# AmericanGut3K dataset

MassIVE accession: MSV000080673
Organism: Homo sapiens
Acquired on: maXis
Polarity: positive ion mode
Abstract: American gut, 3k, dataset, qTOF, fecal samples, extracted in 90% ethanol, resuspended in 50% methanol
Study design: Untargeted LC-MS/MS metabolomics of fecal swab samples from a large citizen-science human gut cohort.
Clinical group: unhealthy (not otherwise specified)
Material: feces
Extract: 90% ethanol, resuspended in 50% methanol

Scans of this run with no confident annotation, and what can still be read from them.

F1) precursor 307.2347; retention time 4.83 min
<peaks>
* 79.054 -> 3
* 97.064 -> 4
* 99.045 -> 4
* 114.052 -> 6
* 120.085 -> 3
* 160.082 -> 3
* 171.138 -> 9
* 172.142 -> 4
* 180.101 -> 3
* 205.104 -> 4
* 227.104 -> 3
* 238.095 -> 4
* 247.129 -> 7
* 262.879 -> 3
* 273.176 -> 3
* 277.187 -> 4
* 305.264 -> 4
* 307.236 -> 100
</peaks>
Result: Composition C16H32N2NaO2+; not identified further. This ion alone may not settle the call.

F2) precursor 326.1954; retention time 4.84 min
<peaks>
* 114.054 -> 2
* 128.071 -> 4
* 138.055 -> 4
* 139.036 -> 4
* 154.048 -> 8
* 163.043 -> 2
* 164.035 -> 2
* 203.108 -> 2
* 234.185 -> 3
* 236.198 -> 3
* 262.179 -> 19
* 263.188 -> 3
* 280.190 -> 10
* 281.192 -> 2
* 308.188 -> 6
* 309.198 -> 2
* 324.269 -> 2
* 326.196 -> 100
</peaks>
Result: Best ion formula, uncertain: C17H28NO5+. Estimated probability 0.83.
Fragment ions: 114.054: C5H8NO2+ | 128.071: C6H10NO2+ | 138.055: C7H8NO2+ | 154.048: C7H8NO3+ | 234.185: C15H24NO+ (loss of C2H4O4) | 262.179: C16H24NO2+ (loss of CH2O2 + H2O) | 263.188: C16H25NO2+• | 280.190: C16H26NO3+ (loss of CH2O2) | 326.196: precursor

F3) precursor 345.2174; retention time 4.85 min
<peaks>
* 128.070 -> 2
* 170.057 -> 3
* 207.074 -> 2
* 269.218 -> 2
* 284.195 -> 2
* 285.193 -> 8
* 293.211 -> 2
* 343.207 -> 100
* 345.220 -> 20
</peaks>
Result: Best ion formula, uncertain: C20H29N2O3+. This scan alone may not settle the call. Some main peaks are unassigned, so the spectrum may be mixed.

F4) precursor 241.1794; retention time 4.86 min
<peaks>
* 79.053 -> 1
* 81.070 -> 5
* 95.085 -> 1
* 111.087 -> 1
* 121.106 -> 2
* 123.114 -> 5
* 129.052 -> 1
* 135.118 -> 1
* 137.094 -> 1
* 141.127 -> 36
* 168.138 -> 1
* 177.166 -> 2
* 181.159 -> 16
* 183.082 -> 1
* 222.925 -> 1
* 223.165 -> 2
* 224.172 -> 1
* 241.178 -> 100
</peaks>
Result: Composition C14H25O3+; not identified further. This scan alone may not settle the call. Estimated probability 0.96.
Fragment ions: 81.070: C6H9+ | 141.127: C9H17O+ | 241.178: precursor

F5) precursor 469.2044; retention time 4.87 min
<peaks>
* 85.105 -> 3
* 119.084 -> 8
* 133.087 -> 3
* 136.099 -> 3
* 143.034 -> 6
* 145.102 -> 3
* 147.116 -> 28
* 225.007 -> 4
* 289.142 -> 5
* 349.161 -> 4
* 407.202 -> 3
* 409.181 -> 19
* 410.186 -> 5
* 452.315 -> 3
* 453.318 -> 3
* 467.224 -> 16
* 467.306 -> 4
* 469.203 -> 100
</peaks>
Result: Best ion formula, uncertain: C21H34NaO10+. Estimated probability 0.59.
Fragment ions: 133.087: C6H13O3+ | 143.034: C6H7O4+ | 147.116: C11H15+ | 349.161: C17H26NaO6+ | 407.202: C20H32NaO7+ (loss of CH2O3) | 409.181: C19H30NaO8+ (loss of C2H4O2) | 469.203: precursor

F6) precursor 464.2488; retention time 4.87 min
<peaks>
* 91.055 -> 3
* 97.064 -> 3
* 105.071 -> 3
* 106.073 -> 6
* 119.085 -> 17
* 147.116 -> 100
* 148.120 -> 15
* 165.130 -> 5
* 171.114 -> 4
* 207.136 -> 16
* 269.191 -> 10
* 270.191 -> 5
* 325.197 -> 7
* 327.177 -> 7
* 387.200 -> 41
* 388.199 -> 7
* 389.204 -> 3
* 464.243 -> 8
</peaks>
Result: Best ion formula, uncertain: C21H38NO10+. Estimated probability 0.66.
Fragment ions: 119.085: C9H11+ | 147.116: C11H15+ | 207.136: C13H19O2+ | 269.191: C19H25O+ | 387.200: C19H31O8+ (loss of C2H7NO2) | 464.243: precursor

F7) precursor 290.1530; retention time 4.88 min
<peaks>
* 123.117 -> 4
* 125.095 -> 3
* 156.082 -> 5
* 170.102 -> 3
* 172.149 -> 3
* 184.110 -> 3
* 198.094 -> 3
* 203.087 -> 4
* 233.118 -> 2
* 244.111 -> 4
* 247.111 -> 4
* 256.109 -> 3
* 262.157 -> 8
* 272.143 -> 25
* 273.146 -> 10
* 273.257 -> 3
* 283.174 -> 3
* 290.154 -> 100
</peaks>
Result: Precursor loses H2O to 272.143, CO to 262.157, C2H6O to 244.111. By mass alone: 123.117 C9H15+.

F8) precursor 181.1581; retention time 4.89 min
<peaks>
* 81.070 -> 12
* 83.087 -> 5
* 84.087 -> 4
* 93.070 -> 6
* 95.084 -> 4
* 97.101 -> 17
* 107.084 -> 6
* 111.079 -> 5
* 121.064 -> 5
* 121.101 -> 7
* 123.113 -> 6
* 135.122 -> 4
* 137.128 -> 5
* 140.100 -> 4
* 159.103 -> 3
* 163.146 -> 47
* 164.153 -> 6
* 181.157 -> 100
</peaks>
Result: Composition C12H21O+; not identified further. This scan alone may not settle the call.

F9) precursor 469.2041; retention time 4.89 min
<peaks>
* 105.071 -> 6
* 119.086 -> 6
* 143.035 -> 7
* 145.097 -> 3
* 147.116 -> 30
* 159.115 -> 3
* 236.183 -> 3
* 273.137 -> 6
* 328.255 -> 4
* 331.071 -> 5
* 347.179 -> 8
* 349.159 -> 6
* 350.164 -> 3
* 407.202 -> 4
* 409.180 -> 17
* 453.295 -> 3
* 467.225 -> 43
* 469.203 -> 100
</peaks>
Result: Best ion formula, uncertain: C21H34NaO10+. This scan alone may not settle the call.

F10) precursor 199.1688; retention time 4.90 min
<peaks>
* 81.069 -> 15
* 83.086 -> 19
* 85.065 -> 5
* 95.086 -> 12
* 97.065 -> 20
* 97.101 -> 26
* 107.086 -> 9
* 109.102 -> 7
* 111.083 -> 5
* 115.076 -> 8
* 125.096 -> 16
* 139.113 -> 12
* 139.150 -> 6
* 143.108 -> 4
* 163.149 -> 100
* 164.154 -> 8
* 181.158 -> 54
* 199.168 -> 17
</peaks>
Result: Composition C12H23O2+; not identified further. This scan alone may not settle the call. Estimated probability 0.98.
Fragment ions: 81.069: C6H9+ | 83.086: C6H11+ | 85.065: C5H9O+ | 95.086: C7H11+ | 97.065: C6H9O+ | 97.101: C7H13+ | 109.102: C8H13+ (loss of C4H10O2) | 115.076: C6H11O2+ (loss of C6H12) | 125.096: C8H13O+ (loss of C4H10O) | 181.158: C12H21O+ (loss of H2O) | 199.168: precursor

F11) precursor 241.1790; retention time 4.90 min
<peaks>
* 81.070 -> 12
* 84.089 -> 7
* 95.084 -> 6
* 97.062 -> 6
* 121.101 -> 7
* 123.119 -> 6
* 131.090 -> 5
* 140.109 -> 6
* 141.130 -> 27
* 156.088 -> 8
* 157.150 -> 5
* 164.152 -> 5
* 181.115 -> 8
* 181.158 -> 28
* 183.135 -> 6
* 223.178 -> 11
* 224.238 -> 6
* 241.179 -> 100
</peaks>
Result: Best ion formula, uncertain: C14H25O3+.

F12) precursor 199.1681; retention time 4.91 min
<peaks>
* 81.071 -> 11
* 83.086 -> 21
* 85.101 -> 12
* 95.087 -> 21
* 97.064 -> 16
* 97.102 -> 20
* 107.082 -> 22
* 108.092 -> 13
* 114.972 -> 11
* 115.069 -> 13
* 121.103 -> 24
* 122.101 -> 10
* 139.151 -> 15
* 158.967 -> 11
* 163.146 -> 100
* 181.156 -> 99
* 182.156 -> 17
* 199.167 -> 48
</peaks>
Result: Composition C12H23O2+; not identified further. May be an in-source fragment.

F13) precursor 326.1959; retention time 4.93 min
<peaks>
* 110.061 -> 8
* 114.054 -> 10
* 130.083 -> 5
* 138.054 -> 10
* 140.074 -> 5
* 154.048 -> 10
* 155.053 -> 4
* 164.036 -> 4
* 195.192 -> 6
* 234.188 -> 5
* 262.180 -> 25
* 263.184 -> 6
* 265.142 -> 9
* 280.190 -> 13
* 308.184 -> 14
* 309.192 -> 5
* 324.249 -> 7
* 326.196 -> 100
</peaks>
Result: Likely formula C17H27NO5 ([M+H]+, ion C17H28NO5+). Estimated probability 0.80.
Fragment ions: 110.061: C6H8NO+ | 114.054: C5H8NO2+ | 138.054: C7H8NO2+ | 154.048: C7H8NO3+ | 262.180: C16H24NO2+ (loss of CH2O2 + H2O) | 265.142: C15H21O4+ (loss of C2H7NO) | 280.190: C16H26NO3+ (loss of CH2O2) | 308.184: C17H26NO4+ (loss of H2O) | 309.192: C17H27NO4+• | 326.196: precursor
Chance of each structure for C17H27NO5 [M+H]+: Awajanomycin, CCCCCCCC(O)C=CC1C2OC(=O)C1(O)C(=O)NC2C: 21% | none of these: 79%

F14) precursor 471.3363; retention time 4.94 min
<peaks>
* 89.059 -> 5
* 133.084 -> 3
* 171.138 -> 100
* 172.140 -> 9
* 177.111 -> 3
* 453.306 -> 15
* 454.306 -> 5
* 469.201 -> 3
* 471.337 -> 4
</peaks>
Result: By mass alone: 171.138 C10H19O2+, 89.059 C4H9O2+. Tentative formulas, best first: C24H47N4O3S+ (score 0.16, explains 59%).

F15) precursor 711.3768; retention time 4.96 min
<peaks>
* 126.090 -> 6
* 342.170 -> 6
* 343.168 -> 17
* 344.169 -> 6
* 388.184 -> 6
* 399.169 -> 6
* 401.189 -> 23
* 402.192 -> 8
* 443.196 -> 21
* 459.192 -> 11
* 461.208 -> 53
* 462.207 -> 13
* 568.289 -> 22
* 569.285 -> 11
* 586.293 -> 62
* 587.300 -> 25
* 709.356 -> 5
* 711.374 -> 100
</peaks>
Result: Tentative formulas, best first: C44H52N2NaO5+ (score 0.09, explains 93%).

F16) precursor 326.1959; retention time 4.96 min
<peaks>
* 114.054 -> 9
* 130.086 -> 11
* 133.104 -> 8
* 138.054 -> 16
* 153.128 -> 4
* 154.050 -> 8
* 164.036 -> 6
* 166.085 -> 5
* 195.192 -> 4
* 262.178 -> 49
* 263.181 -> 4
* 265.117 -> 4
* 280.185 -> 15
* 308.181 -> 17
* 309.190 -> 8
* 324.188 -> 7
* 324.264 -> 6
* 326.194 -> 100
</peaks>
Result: Likely formula C17H27NO5 ([M+H]+, ion C17H28NO5+). Estimated probability 0.83.
Fragment ions: 114.054: C5H8NO2+ | 130.086: C6H12NO2+ | 138.054: C7H8NO2+ | 154.050: C7H8NO3+ | 166.085: C9H12NO2+ | 326.194: precursor
Chance of each structure for C17H27NO5 [M+H]+: Awajanomycin, CCCCCCCC(O)C=CC1C2OC(=O)C1(O)C(=O)NC2C: 21% | none of these: 79%

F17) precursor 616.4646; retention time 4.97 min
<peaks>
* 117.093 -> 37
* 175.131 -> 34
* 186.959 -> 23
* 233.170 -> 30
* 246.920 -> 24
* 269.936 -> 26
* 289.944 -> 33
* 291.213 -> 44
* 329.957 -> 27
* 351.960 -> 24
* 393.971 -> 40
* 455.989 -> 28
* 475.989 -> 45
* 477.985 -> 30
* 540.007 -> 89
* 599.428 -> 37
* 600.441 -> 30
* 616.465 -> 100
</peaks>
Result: Best ion formula, uncertain: C30H66NO11+. This scan alone may not settle the call. Some main peaks are unassigned, so the spectrum may be mixed.

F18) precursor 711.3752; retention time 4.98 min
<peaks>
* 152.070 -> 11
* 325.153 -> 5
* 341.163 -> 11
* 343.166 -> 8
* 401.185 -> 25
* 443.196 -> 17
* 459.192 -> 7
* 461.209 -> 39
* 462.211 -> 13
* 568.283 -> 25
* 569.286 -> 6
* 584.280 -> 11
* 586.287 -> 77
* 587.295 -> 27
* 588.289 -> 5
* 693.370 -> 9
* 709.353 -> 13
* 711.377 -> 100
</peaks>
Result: Tentative formulas, best first: C41H51N4O7+ (score 0.18, explains 88%).

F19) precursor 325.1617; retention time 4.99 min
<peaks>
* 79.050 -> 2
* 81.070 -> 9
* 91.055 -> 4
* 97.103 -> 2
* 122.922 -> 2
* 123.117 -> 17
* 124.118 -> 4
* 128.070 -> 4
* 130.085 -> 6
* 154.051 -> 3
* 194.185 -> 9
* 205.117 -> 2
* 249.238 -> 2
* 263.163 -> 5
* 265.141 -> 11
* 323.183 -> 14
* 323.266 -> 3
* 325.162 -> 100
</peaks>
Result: Best ion formula, uncertain: C15H26NaO6+. This scan alone may not settle the call.

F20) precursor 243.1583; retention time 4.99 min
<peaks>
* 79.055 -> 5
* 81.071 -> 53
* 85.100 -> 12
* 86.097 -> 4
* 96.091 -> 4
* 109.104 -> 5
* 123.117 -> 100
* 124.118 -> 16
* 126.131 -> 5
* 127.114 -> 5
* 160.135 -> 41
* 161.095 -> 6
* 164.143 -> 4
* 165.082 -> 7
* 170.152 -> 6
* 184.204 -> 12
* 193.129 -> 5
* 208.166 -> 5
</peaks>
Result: Best ion formula, uncertain: C13H23O4+. Estimated probability 0.59.
Fragment ions: 81.071: C6H9+ | 85.100: C6H13+ | 123.117: C9H15+ | 161.095: C11H13O+ (loss of C2H10O3)

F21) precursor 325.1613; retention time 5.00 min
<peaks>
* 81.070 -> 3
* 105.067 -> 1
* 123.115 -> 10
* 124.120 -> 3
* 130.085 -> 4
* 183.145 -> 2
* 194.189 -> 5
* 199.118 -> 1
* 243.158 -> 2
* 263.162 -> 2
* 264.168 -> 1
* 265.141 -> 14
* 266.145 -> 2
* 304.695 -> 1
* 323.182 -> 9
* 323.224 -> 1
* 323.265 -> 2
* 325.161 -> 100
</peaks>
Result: Best ion formula, uncertain: C15H26NaO6+. This scan alone may not settle the call.

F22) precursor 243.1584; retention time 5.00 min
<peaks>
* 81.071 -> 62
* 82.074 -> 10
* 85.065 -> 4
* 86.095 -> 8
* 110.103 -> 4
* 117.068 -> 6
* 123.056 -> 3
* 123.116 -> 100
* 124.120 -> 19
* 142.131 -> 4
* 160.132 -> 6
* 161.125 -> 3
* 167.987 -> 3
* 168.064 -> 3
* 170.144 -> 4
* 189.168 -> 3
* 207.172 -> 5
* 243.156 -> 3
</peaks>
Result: Likely formula C13H22O4 ([M+H]+, ion C13H23O4+). This scan alone may not settle the call. Estimated probability 0.88.
Fragment ions: 123.116: C9H15+ | 243.156: precursor

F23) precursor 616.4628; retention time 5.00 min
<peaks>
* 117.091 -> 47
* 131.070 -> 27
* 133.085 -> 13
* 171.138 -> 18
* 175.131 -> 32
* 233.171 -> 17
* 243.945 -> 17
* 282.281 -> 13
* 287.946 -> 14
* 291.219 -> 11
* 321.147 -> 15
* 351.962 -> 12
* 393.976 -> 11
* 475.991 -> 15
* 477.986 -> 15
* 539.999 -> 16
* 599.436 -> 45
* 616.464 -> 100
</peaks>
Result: Best ion formula, uncertain: C30H66NO11+. This scan alone may not settle the call.

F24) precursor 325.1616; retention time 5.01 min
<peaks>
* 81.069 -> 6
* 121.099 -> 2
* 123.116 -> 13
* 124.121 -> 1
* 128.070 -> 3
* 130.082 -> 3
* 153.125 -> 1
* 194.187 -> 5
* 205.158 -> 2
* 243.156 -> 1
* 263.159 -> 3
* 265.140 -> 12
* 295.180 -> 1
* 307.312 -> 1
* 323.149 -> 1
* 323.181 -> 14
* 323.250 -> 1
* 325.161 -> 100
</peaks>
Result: Best ion formula, uncertain: C15H26NaO6+. This scan alone may not settle the call. Estimated probability 0.81.
Fragment ions: 81.069: C6H9+ | 123.116: C9H15+ | 153.125: C8H18NaO+ | 205.158: C14H21O+ | 243.156: C11H24NaO4+ (loss of C4H2O2) | 265.140: C13H22NaO4+ (loss of C2H4O2) | 325.161: precursor

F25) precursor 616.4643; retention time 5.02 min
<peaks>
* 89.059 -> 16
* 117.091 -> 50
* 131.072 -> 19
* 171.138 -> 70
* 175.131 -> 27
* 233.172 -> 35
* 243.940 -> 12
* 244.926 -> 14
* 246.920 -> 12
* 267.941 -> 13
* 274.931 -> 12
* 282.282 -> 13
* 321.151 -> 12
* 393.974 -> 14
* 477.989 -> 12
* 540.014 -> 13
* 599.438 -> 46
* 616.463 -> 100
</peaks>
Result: Best ion formula, uncertain: C30H66NO11+. This scan alone may not settle the call.
